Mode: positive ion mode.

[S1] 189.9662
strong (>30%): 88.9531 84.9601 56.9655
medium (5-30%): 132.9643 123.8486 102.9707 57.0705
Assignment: Reads as inorganic or metal-containing ion. Retention time: 4.8 min.

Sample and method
Acquired on: Q Exactive Plus
Method: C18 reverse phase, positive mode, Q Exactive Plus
Material: backyard soil
Setting: city: Virginia Beach
Extract: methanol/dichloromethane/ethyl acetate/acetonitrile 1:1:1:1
State: VA
Data set: Universtiy of Oklahoma USA soils 2019
Keywords: soil, citizen science
Accession: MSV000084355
